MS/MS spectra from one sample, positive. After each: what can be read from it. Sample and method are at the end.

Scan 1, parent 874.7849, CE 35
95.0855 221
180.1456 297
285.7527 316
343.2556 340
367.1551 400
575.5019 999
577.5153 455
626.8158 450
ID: C55H104NO6+; most likely C55H100O6 as [M+NH4]+. No structure assigned. Eluted at 0.9 min.

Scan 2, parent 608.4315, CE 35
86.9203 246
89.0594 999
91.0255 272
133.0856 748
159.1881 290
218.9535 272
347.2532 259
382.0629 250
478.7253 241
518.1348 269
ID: Small ions: 89.0594 C4H9O2+. No formula scored well. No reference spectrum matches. The spectrum may be mixed. Eluted at 1.0 min.

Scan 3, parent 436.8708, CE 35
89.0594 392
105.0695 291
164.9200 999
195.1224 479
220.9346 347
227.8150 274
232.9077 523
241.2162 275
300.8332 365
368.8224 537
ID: Small ions: 105.0695 C8H9+, 89.0594 C4H9O2+. No formula scored well. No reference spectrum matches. Eluted at 1.0 min.

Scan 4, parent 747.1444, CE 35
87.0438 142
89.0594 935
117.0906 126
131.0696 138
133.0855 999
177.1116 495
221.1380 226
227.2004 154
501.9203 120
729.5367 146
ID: Small ions: 131.0696 C6H11O3+, 117.0906 C6H13O2+, 89.0594 C4H9O2+, 87.0438 C4H7O2+. No formula scored well. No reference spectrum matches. Eluted at 1.1 min.

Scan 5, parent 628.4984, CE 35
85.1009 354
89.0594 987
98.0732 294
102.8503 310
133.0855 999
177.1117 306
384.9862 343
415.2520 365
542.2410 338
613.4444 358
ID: C32H70NO10+; most likely C32H66O10 as [M+NH4]+. No structure assigned. The spectrum may be mixed. Eluted at 1.1 min.
Annotated peaks: 415.2520: C18H39O10+; 177.1117: C8H17O4+; 89.0594: C4H9O2+; 85.1009: C6H13+
Chance of each structure for C32H66O10 [M+NH4]+: 49% CCCCCCCCCCCCCCOCCOCCOCCOCCOCCOCCOCCOCCOCCO; 51% other

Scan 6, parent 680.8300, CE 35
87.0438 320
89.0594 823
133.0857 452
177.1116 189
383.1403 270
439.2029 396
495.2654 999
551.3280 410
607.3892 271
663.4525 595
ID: Small ions: 89.0594 C4H9O2+, 87.0438 C4H7O2+. No formula scored well. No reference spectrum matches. Eluted at 1.1 min.

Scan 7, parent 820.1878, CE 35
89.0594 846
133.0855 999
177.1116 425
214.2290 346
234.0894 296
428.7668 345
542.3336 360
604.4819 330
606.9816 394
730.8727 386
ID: Small ions: 89.0594 C4H9O2+. No formula scored well. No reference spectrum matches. Eluted at 1.2 min.

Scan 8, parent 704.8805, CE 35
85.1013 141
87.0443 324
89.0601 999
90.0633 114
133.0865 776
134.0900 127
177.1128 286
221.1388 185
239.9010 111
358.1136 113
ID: Small ions: 87.0443 C4H7O2+, 85.1013 C6H13+. No formula scored well. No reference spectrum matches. Eluted at 1.2 min.

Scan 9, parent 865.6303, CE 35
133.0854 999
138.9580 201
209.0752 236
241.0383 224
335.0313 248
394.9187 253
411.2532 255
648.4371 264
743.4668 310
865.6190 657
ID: No formula scored well. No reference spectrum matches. Eluted at 1.2 min.

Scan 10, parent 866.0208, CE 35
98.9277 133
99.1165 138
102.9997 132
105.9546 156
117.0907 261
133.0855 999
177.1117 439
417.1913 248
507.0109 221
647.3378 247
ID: Small ions: 117.0907 C6H13O2+, 99.1165 C7H15+. No formula scored well. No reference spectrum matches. Eluted at 1.2 min.

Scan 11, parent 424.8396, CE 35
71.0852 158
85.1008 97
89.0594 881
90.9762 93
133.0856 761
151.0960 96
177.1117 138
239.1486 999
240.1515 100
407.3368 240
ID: Small ions: 151.0960 C6H15O4+, 89.0594 C4H9O2+, 85.1008 C6H13+, 71.0852 C5H11+. No formula scored well. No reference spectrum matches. Eluted at 1.2 min.

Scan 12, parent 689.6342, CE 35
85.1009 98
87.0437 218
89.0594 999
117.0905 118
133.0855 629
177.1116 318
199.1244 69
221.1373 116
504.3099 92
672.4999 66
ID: Small ions: 117.0905 C6H13O2+, 89.0594 C4H9O2+, 87.0437 C4H7O2+, 85.1009 C6H13+. No formula scored well. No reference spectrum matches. Eluted at 1.3 min.

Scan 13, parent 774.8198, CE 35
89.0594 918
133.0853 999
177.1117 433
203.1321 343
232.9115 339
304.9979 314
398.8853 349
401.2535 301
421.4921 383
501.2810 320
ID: Small ions: 89.0594 C4H9O2+. No formula scored well. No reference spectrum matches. Eluted at 1.3 min.

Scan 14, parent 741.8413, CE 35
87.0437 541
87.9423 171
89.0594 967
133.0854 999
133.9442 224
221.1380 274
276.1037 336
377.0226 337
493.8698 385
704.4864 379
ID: Small ions: 89.0594 C4H9O2+, 87.0437 C4H7O2+. No formula scored well. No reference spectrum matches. Eluted at 1.3 min.

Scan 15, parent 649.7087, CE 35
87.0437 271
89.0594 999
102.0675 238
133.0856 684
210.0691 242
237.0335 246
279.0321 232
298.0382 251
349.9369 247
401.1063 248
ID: Small ions: 89.0594 C4H9O2+, 87.0437 C4H7O2+. No formula scored well. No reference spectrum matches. The spectrum may be mixed. Eluted at 1.3 min.

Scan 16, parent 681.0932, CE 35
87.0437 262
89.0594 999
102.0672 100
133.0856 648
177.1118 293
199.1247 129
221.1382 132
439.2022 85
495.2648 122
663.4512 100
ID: Small ions: 89.0594 C4H9O2+, 87.0437 C4H7O2+. No formula scored well. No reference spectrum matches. Eluted at 1.3 min.

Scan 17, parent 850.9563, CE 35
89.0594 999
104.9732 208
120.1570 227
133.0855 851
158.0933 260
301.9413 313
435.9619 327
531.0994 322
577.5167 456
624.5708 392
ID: Small ions: 89.0594 C4H9O2+. No formula scored well. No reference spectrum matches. Eluted at 1.3 min.

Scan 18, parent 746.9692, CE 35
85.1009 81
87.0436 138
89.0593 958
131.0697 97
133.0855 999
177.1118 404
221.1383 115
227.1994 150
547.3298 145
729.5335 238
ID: Small ions: 131.0697 C6H11O3+, 89.0593 C4H9O2+, 87.0436 C4H7O2+, 85.1009 C6H13+. No formula scored well. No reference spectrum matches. The spectrum may be mixed. Eluted at 1.3 min.

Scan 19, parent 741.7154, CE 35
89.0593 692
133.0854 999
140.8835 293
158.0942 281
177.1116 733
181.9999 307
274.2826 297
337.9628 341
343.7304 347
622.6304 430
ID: Small ions: 89.0593 C4H9O2+. No formula scored well. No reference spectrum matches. Eluted at 1.4 min.

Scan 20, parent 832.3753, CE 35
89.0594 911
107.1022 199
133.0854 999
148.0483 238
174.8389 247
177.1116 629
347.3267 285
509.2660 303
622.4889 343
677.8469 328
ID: Small ions: 89.0594 C4H9O2+. No formula scored well. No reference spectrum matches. Eluted at 1.4 min.

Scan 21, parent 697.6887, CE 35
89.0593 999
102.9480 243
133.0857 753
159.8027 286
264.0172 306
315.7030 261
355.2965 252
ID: Small ions: 89.0593 C4H9O2+. No formula scored well. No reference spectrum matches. Eluted at 1.4 min.

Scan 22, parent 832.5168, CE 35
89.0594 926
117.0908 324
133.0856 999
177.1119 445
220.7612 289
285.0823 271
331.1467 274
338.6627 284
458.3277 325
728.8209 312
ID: Small ions: 117.0908 C6H13O2+, 89.0594 C4H9O2+. No formula scored well. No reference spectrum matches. Eluted at 1.4 min.

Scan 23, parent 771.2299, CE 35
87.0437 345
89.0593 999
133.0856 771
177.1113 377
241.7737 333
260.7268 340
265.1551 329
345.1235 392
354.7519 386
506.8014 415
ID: Best ion formula, uncertain: C32H44NaO20+. Eluted at 1.4 min.
Annotated peaks: 265.1551: C17H22NaO+; 177.1113: C8H17O4+; 89.0593: C4H9O2+; 87.0437: C4H7O2+

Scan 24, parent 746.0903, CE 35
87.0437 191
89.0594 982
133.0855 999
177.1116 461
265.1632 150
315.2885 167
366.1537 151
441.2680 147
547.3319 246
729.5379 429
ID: Small ions: 89.0594 C4H9O2+, 87.0437 C4H7O2+. No formula scored well. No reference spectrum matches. Eluted at 1.5 min.

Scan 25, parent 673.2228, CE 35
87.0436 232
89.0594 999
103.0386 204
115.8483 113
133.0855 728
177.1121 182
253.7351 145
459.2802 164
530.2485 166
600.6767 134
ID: Small ions: 103.0386 C4H7O3+, 89.0594 C4H9O2+, 87.0436 C4H7O2+. Tentative formulas, best first: C33H41N2O9S2+ 0.11. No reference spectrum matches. Eluted at 1.5 min.

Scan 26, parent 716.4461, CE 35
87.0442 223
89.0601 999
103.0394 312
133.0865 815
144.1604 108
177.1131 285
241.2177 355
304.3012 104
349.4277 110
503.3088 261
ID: Small ions: 87.0442 C4H7O2+. No formula scored well. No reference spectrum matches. Eluted at 1.5 min.

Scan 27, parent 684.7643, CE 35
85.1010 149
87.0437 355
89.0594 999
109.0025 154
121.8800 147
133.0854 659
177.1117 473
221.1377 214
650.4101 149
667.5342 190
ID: Small ions: 89.0594 C4H9O2+, 87.0437 C4H7O2+, 85.1010 C6H13+. No formula scored well. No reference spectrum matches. The spectrum may be mixed. Eluted at 1.5 min.

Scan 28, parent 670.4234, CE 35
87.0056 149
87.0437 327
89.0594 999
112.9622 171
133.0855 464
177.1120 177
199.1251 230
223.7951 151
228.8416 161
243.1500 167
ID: Small ions: 89.0594 C4H9O2+, 87.0437 C4H7O2+. No formula scored well. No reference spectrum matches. The spectrum may be mixed. Eluted at 1.5 min.

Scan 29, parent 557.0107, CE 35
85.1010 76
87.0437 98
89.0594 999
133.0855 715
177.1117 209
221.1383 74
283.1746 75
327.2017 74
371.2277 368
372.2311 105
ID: Small ions: 89.0594 C4H9O2+, 87.0437 C4H7O2+, 85.1010 C6H13+. No formula scored well. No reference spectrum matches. The spectrum may be mixed. Eluted at 1.5 min.

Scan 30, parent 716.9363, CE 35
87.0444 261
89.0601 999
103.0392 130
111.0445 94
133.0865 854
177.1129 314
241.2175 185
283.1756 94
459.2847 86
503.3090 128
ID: Small ions: 103.0392 C4H7O3+, 87.0444 C4H7O2+. No formula scored well. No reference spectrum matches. The spectrum may be mixed. Eluted at 1.5 min.

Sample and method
Source: Homo sapiens
Instrument: Obitrap ID-X Tribrid
Material: tibial bone
Decomposition stage: Skeletonised
Clinical group: deceased body donor
Time: 219 days post-mortem
Method: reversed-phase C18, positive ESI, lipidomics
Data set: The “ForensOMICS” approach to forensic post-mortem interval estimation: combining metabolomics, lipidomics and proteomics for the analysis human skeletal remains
